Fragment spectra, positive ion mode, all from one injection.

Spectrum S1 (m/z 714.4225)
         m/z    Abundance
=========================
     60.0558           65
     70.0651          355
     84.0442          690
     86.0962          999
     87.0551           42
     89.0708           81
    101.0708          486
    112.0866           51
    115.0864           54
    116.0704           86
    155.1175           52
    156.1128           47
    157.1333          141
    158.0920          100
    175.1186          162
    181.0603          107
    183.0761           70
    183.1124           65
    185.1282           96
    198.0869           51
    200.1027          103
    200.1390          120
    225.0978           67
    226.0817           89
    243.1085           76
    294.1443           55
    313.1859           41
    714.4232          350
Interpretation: Small ions: 158.0920 C6H12N3O2+, 157.1333 C8H17N2O+, 155.1175 C8H15N2O+, 116.0704 C5H10NO2+, 115.0864 C5H11N2O+, 112.0866 C5H10N3+, 101.0708 C4H9N2O+, 89.0708 C3H9N2O+, 86.0962 C5H12N+, 84.0442 C4H6NO+, 70.0651 C4H8N+. Possible markers: 86.0962 (leucine or isoleucine immonium), 84.0442 (glutamate or glutamine fragment), 70.0651 (proline immonium). RT 2.0 min.

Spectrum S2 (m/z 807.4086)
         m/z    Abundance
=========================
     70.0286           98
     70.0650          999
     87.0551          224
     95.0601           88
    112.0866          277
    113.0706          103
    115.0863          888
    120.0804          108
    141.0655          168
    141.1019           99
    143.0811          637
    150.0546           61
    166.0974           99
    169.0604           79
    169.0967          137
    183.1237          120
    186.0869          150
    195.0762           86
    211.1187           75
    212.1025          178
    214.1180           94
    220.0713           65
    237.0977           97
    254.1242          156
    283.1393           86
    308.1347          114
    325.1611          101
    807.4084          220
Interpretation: Small ions: 169.0967 C8H13N2O2+, 169.0604 C7H9N2O3+, 166.0974 C8H12N3O+, 143.0811 C6H11N2O2+, 141.1019 C7H13N2O+, 141.0655 C6H9N2O2+, 120.0804 C8H10N+, 115.0863 C5H11N2O+, 113.0706 C5H9N2O+, 112.0866 C5H10N3+, 95.0601 C5H7N2+, 87.0551 C3H7N2O+, 70.0650 C4H8N+, 70.0286 C3H4NO+. Possible markers: 70.0650 (proline immonium). RT 2.0 min.

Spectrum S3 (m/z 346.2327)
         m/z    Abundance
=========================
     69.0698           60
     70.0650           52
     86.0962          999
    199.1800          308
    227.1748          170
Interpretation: Tentatively Leu-Leu-Thr, CC(C)CC(N)C(=O)NC(CC(C)C)C(=O)NC(C(=O)O)C(C)O or a related isomer (C16H31N3O5, [M+H]+). (p = 0.50). RT 2.1 min.
Peak formulas, by exact mass: m/z 69.0698 C5H9+ | m/z 70.0650 C4H8N+ | m/z 86.0962 C5H12N+ | m/z 199.1800 C11H23N2O+ | m/z 227.1748 C12H23N2O2+

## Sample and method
Species: Mus musculus
Instrument: Q Exactive
Study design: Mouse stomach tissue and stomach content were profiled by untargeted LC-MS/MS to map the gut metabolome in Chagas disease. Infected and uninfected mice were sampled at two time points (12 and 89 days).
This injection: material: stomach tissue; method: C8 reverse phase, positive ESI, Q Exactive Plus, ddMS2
Dataset: Mice GIMap Stomach Positive
